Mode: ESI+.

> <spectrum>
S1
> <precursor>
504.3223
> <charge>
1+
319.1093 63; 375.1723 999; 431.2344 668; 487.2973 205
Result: Ion formula probably C29H47NO4P+. (p = 0.59). Elutes at 9.2 min.
Possible structures for C29H43O4P [M+NH4]+ (probability): 47% CC(C)(C)c1cc2c(c(C(C)(C)C)c1)OP(=O)(O)Oc1c(cc(C(C)(C)C)cc1C(C)(C)C)C2; 53% other
Peak assignments: 319.1093 = C17H20O4P+; 375.1723 = C21H28O4P+; 431.2344 = C25H36O4P+; 487.2973 = C29H44O4P+

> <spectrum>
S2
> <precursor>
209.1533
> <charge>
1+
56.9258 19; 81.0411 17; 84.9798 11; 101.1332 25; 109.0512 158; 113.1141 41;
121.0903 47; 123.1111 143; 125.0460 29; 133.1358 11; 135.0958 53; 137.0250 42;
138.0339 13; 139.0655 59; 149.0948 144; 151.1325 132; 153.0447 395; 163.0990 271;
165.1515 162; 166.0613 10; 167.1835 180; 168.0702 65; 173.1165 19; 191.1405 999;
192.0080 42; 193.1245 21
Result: Ion formula C13H21O2+; adduct and structure open. A better scan would help confirm this. Some main peaks are unassigned, so the spectrum may be mixed. Elutes at 9.7 min.

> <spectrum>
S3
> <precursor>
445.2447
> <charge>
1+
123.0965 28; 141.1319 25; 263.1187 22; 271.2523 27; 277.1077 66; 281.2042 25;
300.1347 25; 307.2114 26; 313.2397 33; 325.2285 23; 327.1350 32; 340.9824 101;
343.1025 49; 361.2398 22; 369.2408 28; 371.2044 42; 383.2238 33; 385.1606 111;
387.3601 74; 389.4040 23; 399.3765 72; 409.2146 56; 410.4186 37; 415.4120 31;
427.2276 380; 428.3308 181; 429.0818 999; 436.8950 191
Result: Likely siloxane background ion. A better scan would help confirm this. (p = 0.93). Elutes at 9.3 min.

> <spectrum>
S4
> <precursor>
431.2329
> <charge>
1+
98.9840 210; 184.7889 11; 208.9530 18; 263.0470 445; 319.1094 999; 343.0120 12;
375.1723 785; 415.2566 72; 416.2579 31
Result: Candidate ion formulas, none certain: C25H36O4P+ (score 0.30, explains 79%). Mass differences fit C4H8 to 375.1723. Elutes at 9.0 min.

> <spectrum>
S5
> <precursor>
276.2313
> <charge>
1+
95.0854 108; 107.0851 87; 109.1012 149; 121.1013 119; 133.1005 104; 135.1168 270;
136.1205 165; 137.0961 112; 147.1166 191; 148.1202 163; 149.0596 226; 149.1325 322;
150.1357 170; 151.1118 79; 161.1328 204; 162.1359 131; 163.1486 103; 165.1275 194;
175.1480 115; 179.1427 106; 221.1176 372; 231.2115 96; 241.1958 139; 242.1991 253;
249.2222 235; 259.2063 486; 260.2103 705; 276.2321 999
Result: Ion formula C18H30NO+; adduct and structure open. A better scan would help confirm this. (p = 0.96). Elutes at 9.0 min.
Peak assignments: 95.0854 = C7H11+; 107.0851 = C8H11+; 109.1012 = C8H13+; 121.1013 = C9H13+; 133.1005 = C10H13+; 135.1168 = C10H15+; 137.0961 = C9H13O+; 147.1166 = C11H15+; 149.1325 = C11H17+; 151.1118 = C10H15O+; 161.1328 = C12H17+; 163.1486 = C12H19+; 165.1275 = C11H17O+; 175.1480 = C13H19+; 179.1427 = C12H19O+; 231.2115 = C17H27+; 241.1958 = C18H25+; 249.2222 = C17H29O+; 259.2063 = C18H27O+; 276.2321 = C18H30NO+ precursor

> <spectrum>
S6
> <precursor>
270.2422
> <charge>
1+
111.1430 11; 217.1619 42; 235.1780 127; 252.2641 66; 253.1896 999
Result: Ion formula C16H32NO2+; adduct and structure open. Some main peaks are unassigned, so the spectrum may be mixed. Elutes at 9.9 min.

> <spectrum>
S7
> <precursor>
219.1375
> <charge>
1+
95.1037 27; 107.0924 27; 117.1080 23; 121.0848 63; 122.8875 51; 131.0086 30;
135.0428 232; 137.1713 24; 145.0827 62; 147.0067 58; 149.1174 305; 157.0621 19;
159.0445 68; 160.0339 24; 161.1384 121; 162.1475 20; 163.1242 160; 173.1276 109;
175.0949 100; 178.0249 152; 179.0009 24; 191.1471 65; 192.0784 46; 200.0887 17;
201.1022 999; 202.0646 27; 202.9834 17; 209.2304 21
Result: Ion formula probably C14H19O2+. A better scan would help confirm this. Some main peaks are unassigned, so the spectrum may be mixed. Elutes at 9.4 min.

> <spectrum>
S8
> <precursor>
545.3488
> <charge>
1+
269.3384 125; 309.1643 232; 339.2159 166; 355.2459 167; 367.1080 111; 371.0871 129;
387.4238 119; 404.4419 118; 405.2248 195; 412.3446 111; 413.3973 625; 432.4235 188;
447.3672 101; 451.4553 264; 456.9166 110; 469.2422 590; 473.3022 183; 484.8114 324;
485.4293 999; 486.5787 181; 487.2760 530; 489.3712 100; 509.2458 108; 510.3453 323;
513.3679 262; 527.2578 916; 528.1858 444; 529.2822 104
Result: Ion formula probably C31H50N2O4P+. This ion alone may not settle the call. Some main peaks are unassigned, so the spectrum may be mixed. Elutes at 9.2 min.

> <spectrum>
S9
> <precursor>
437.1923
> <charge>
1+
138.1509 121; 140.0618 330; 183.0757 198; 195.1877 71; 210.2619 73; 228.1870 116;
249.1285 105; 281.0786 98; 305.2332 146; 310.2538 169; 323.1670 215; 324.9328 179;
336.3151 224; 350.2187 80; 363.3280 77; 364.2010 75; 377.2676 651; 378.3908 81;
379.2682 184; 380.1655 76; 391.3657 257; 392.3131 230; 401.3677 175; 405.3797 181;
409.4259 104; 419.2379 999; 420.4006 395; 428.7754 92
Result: Ion formula probably C24H30NaO6+. Elutes at 9.2 min.

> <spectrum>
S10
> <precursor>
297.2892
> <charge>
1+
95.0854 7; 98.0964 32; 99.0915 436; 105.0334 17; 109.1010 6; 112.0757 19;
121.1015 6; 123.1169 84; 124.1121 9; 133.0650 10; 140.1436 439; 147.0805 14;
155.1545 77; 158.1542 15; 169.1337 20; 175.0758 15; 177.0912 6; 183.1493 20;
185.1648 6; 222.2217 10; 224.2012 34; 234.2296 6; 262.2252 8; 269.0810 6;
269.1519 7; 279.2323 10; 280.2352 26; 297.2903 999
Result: C18H37N2O+; most likely C18H36N2O as [M+H]+. No structure assigned. (p = 0.86). Elutes at 9.5 min.
Possible structures for C18H36N2O [M+H]+ (probability): 16% N-(2,2,6,6-tetramethylpiperidin-4-yl)nonanamide, CCCCCCCCC(=O)NC1CC(C)(C)NC(C)(C)C1; 14% CC1(C)CC(OC2CC(C)(C)NC(C)(C)C2)CC(C)(C)N1; 10% CC1(C)CCCC(C)(C)N1N1C(C)(C)CC(O)CC1(C)C; 60% other
Peak assignments: 98.0964 = C6H12N+; 99.0915 = C5H11N2+; 112.0757 = C6H10NO+; 123.1169 = C9H15+; 140.1436 = C9H18N+; 155.1545 = C9H19N2+; 169.1337 = C9H17N2O+; 183.1493 = C10H19N2O+; 224.2012 = C14H26NO+; 297.2903 = C18H37N2O+ precursor

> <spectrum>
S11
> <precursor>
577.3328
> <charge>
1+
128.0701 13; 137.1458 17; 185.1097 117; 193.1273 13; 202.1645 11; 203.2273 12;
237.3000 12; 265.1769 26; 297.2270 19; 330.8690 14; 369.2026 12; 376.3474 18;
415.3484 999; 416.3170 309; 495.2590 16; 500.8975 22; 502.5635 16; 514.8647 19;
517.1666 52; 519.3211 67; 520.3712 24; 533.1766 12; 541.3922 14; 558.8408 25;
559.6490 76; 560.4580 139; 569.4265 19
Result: Ion formula probably C30H50NaO9+. A better scan would help confirm this. Elutes at 9.5 min.

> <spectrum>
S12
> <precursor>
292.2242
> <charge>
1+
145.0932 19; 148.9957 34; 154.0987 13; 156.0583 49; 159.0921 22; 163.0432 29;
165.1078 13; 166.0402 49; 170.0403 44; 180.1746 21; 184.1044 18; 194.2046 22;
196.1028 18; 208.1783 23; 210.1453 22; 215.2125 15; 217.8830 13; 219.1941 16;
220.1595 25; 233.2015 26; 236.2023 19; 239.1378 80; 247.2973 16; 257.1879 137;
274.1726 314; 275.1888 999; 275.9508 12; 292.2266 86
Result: Ion formula probably C16H31NNaO2+. This ion alone may not settle the call. Some main peaks are unassigned, so the spectrum may be mixed. Elutes at 9.4 min.

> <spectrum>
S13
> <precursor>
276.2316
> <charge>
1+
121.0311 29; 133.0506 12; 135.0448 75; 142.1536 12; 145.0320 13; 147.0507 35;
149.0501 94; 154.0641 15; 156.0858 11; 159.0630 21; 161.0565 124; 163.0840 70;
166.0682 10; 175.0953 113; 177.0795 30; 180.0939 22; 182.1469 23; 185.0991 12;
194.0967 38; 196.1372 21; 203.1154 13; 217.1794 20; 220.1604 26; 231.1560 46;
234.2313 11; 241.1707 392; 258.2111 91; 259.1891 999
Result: Ion formula C18H30NO+; adduct and structure open. A better scan would help confirm this. Some main peaks are unassigned, so the spectrum may be mixed. Elutes at 9.6 min.

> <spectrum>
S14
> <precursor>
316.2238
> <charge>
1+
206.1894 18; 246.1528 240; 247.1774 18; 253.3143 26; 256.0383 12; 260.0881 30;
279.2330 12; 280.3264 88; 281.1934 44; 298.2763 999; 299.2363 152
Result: Ion formula C18H31NNaO2+; adduct and structure open. This ion alone may not settle the call. Some main peaks are unassigned, so the spectrum may be mixed. Elutes at 9.8 min.

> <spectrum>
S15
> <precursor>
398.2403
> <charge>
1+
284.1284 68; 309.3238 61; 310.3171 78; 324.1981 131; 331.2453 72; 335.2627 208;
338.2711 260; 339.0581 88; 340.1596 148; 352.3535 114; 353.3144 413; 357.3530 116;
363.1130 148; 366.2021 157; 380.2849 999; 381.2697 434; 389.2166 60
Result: Ion formula probably C21H33N3NaO3+. This ion alone may not settle the call. Elutes at 9.3 min.

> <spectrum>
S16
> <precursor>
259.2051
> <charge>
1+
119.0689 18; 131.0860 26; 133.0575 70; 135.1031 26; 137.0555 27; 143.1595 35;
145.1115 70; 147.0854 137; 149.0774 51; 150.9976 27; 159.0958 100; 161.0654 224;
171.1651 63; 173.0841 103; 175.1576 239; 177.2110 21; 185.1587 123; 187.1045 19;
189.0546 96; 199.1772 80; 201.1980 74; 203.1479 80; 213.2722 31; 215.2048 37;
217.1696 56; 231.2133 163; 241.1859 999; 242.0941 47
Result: Ion formula probably C18H27O+. A better scan would help confirm this. Some main peaks are unassigned, so the spectrum may be mixed. Elutes at 9.5 min.

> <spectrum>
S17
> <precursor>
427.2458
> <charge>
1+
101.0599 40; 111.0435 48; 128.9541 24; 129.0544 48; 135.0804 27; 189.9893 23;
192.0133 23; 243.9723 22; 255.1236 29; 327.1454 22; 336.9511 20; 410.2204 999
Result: Candidate ion formulas, none certain: C18H39N2O7S+ (score 0.19, explains 73%); C20H36N4O4P+ (score 0.09, explains 73%). Mass differences fit NH3 to 410.2204. Elutes at 9.6 min.

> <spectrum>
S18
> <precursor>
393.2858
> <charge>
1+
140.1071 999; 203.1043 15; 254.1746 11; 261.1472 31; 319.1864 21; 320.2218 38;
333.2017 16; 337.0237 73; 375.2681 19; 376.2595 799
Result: Ion formula probably C21H37N4O3+. A better scan would help confirm this. (p = 0.58). Elutes at 9.3 min.
Peak assignments: 140.1071 = C8H14NO+; 376.2595 = C21H34N3O3+

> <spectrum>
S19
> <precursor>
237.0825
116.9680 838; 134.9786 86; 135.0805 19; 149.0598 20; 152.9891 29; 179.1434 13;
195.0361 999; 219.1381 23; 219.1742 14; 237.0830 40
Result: Likely calcium adduct ion: CaC8H21O3S+. (p = 0.93). Elutes at 9.1 min.

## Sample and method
Species: Homo sapiens
MS platform: LTQ Orbitrap Velos
Study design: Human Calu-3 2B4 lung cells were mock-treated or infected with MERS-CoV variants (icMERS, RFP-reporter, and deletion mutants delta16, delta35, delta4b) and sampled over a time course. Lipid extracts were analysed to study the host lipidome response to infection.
Treatment: icMERS-CoV infection
Method: lipidomics, positive mode
Material: Calu-3 2B4 cells
Time: 12 hours
Data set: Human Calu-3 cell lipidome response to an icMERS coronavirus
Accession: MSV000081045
